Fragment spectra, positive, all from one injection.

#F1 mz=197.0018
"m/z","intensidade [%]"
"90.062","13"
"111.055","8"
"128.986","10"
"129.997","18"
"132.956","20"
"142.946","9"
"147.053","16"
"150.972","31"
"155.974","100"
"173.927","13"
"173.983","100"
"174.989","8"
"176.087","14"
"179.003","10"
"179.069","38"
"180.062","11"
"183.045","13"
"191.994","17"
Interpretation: Likely inorganic or metal-containing ion. Estimated probability 0.80. Eluted at 136 s.

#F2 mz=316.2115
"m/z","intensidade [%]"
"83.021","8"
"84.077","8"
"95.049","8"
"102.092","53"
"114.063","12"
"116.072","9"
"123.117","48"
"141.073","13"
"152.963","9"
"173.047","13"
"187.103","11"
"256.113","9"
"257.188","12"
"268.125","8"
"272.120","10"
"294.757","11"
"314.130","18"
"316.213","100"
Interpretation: Best ion formula, uncertain: C16H30NO5+. Eluted at 126 s.

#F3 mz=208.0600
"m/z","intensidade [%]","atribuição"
"96.044","2",""
"99.078","2",""
"119.086","3",""
"125.094","2",""
"134.060","3",""
"144.047","3",""
"145.052","2",""
"148.039","5","C8H6NO2+ (loss of C2H4O2)"
"149.057","2",""
"154.078","2",""
"162.011","3",""
"162.055","100","C9H8NO2+ (loss of CH2O2)"
"163.059","14",""
"182.034","2",""
"190.049","23","C10H8NO3+ (loss of H2O)"
"191.102","3",""
"198.133","3",""
"208.059","41","C10H10NO4+ precursor"
Interpretation: C10H10NO4+; most likely C10H9NO4 as [M+H]+. No structure assigned. A better scan would help confirm this. Estimated probability 0.85. Eluted at 126 s.

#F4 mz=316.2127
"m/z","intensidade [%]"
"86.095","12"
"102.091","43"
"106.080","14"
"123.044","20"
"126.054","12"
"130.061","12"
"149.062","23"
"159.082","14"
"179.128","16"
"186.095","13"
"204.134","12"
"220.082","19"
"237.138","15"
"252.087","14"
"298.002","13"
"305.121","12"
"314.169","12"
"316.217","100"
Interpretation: No formula scored well. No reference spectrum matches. Eluted at 125 s.

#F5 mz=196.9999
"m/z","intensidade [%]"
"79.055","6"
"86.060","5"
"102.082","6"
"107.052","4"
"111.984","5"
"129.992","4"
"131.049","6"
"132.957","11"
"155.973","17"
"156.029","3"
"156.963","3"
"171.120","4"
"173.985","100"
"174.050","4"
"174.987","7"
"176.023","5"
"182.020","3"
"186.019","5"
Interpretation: Likely inorganic or metal-containing ion. Estimated probability 0.80. Eluted at 118 s.

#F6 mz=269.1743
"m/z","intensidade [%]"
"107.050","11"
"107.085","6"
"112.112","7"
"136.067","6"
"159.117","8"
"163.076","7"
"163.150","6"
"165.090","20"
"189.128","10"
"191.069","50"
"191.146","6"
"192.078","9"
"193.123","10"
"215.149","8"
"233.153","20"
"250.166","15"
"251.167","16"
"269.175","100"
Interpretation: C15H25O4+; most likely C15H24O4 as [M+H]+. No structure assigned. Eluted at 140 s.

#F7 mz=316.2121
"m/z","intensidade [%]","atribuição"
"81.070","2","C6H9+"
"84.081","3","C5H10N+"
"102.091","28","C5H12NO+"
"103.092","3",""
"115.040","5","C5H7O3+"
"123.117","9","C9H15+"
"128.108","2",""
"173.130","2",""
"184.173","1",""
"188.070","2",""
"201.123","2",""
"216.055","2",""
"236.006","1",""
"273.138","1",""
"280.778","1",""
"305.141","1",""
"314.173","1",""
"316.212","100","C16H30NO5+ precursor"
Interpretation: Best ion formula, uncertain: C16H30NO5+. Estimated probability 0.58. Eluted at 130 s.
Ranked candidates for C16H29NO5 [M+H]+: COC(=O)CCC(=O)OCCN1C(C)(C)CC(O)CC1(C)C: 0.38; other: 0.62

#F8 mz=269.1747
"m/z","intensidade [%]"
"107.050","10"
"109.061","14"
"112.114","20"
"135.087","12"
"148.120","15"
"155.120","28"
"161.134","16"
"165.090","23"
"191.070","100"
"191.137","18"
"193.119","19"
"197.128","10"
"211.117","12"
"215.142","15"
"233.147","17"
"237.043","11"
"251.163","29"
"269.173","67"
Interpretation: Best ion formula, uncertain: C15H25O4+. Some main peaks are unassigned, so the spectrum may be mixed. Eluted at 139 s.

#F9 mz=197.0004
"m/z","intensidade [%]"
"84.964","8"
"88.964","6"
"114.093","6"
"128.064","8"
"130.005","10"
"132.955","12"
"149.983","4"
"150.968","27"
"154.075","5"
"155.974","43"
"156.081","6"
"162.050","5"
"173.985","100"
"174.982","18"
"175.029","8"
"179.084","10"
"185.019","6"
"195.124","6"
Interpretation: Likely inorganic or metal-containing ion. Estimated probability 0.80. Eluted at 132 s.

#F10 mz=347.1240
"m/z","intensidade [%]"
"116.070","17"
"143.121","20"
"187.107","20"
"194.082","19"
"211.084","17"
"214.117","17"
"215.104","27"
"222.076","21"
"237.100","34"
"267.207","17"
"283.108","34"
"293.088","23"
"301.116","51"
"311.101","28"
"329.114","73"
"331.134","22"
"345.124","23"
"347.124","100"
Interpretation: Best ion formula, uncertain: C17H19N2O6+. Eluted at 133 s.

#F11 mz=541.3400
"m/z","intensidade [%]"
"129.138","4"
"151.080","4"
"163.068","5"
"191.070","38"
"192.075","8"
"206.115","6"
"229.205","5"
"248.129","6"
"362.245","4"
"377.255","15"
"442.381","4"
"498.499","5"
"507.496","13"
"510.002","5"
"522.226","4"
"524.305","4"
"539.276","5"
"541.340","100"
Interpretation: Best ion formula, uncertain: C30H45N4O5+. A better scan would help confirm this. Eluted at 139 s.

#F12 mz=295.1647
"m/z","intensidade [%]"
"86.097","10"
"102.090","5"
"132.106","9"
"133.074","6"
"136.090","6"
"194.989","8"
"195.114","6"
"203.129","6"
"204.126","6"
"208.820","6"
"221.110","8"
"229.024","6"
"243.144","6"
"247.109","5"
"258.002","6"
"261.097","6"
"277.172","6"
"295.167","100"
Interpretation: Best ion formula, uncertain: C15H23N2O4+. A better scan would help confirm this. Eluted at 124 s.

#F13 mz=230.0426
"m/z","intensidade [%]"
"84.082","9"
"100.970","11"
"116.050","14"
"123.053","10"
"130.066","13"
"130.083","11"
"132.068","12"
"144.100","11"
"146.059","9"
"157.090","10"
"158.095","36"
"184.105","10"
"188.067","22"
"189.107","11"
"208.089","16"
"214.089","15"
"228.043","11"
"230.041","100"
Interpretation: Ion formula C10H9NNaO4+; adduct and structure open. This ion alone may not settle the call. Eluted at 125 s.

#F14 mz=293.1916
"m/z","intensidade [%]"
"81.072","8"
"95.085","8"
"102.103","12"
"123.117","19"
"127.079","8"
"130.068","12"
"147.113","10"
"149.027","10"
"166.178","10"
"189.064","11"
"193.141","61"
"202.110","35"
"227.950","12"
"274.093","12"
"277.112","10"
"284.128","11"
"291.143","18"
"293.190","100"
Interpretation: Fragments with one fitting formula: 123.117 C9H15+, 95.085 C7H11+. No formula scored well. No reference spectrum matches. Eluted at 129 s.

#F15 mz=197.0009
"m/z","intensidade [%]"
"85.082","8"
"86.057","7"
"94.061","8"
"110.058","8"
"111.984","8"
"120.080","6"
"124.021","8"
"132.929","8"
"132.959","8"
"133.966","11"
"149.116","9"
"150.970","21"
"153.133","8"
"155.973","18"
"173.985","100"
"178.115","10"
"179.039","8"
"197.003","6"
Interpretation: Likely inorganic or metal-containing ion. A better scan would help confirm this. Estimated probability 0.78. Eluted at 127 s.

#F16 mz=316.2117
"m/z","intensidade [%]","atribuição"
"102.092","67","C5H12NO+"
"103.036","5",""
"114.067","5",""
"120.082","5",""
"123.116","17",""
"127.037","5",""
"128.109","7",""
"132.083","6",""
"159.126","6",""
"170.113","5",""
"191.104","5",""
"203.048","5",""
"238.151","8",""
"263.159","7",""
"286.045","5",""
"300.098","5",""
"314.146","8",""
"316.213","100","C16H30NO5+ precursor"
Interpretation: C16H30NO5+; most likely C16H29NO5 as [M+H]+. No structure assigned. A better scan would help confirm this. Estimated probability 0.84. Eluted at 128 s.
Ranked candidates for C16H29NO5 [M+H]+: COC(=O)CCC(=O)OCCN1C(C)(C)CC(O)CC1(C)C: 0.09; CC1(C)CC(OC(=O)CCCC(=O)O)CC(C)(C)N1CCO (in silico): 0.03; other: 0.88

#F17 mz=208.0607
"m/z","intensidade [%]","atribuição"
"116.051","3",""
"134.061","2",""
"144.044","7","C9H6NO+ (loss of CH2O2 + H2O)"
"162.055","100","C9H8NO2+ (loss of CH2O2)"
"163.058","6",""
"171.083","1",""
"190.051","22",""
"191.053","2",""
"191.090","1",""
"208.060","44","C10H10NO4+ precursor"
Interpretation: C10H10NO4+; most likely C10H9NO4 as [M+H]+. No structure assigned. A better scan would help confirm this. Estimated probability 0.85. Eluted at 119 s.

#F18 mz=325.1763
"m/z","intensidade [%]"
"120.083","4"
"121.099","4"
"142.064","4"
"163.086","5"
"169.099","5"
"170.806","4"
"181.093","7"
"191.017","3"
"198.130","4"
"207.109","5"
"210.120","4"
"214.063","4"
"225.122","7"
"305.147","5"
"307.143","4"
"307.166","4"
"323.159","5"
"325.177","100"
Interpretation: Best ion formula, uncertain: C16H25N2O5+. This spectrum alone may not be enough to confirm it. Eluted at 137 s.

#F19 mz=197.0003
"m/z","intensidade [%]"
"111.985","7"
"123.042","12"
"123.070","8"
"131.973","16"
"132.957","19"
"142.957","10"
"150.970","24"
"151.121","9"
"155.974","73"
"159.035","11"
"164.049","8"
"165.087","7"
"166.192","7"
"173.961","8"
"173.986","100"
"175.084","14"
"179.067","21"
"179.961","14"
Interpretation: Likely inorganic or metal-containing ion. Estimated probability 0.80. Eluted at 134 s.

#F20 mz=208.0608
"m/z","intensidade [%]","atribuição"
"87.044","2",""
"93.045","3",""
"96.044","2",""
"116.045","2",""
"119.088","5",""
"121.032","3",""
"144.042","13",""
"162.055","100","C9H8NO2+ (loss of CH2O2)"
"162.091","2",""
"163.061","12",""
"170.038","3",""
"174.124","2",""
"175.116","4",""
"190.002","2",""
"190.048","9",""
"191.093","2",""
"195.018","4",""
"208.061","45","C10H10NO4+ precursor"
Interpretation: C10H10NO4+; most likely C10H9NO4 as [M+H]+. No structure assigned. Class: Indoles and derivatives. A better scan would help confirm this. Estimated probability 0.91. Eluted at 118 s.
Ranked candidates for C10H9NO4 [M+H]+: 2-(7-hydroxy-2-oxo-1,3-dihydroindol-3-yl)acetic acid, O=C(O)CC1C(=O)Nc2c(O)cccc21: 0.12; 2-(6-hydroxy-2-oxo-1,3-dihydroindol-3-yl)acetic acid, O=C(O)CC1C(=O)Nc2cc(O)ccc21: 0.04; 2-(5-hydroxy-2-oxo-1,3-dihydroindol-3-yl)acetic acid, O=C(O)CC1C(=O)Nc2ccc(O)cc21 (in silico): 0.03; other: 0.81

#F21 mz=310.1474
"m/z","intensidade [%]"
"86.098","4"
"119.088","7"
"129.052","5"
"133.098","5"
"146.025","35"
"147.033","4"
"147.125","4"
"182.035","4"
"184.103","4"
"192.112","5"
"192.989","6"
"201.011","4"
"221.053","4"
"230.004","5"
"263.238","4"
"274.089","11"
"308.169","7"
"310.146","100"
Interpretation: No formula scored well. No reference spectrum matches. Eluted at 126 s.

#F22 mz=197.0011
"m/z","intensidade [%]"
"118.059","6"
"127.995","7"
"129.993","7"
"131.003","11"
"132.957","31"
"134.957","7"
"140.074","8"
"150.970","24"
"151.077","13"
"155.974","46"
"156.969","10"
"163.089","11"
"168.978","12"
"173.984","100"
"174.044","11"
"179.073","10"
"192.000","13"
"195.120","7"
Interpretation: Likely inorganic or metal-containing ion. Estimated probability 0.80. Eluted at 131 s.

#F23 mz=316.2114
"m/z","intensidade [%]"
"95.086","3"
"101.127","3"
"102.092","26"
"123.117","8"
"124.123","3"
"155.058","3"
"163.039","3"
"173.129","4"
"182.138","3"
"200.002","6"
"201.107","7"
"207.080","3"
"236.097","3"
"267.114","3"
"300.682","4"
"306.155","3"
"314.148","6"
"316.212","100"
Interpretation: Best ion formula, uncertain: C16H30NO5+. A better scan would help confirm this. Eluted at 128 s.

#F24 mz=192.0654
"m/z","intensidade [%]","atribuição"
"85.064","6",""
"91.049","4",""
"120.084","4",""
"128.048","12",""
"131.094","6",""
"133.098","10",""
"135.069","6",""
"146.017","4",""
"146.059","100","C9H8NO+ (loss of CH2O2)"
"147.056","4",""
"155.030","4",""
"161.064","5",""
"164.032","5",""
"169.121","5",""
"178.064","5",""
"189.054","9",""
"189.076","5",""
"192.067","37","C10H10NO3+ precursor"
Interpretation: C10H10NO3+; most likely C10H9NO3 as [M+H]+. No structure assigned. Estimated probability 0.87. Eluted at 138 s.

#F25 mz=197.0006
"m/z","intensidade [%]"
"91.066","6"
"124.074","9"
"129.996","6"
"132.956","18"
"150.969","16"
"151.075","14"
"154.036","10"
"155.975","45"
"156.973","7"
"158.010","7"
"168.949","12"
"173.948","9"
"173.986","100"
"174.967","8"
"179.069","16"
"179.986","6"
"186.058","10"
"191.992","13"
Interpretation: Likely inorganic or metal-containing ion. Estimated probability 0.80. Eluted at 137 s.

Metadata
Organism: Mus musculus
Instrument: Bruker impact HD (Q-TOF)
Preparation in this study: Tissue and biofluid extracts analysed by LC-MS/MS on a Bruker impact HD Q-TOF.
Time: embryonic day 17.5
Project: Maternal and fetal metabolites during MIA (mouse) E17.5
Tags: Microbiome, pregnancy, fetomaternal
Repository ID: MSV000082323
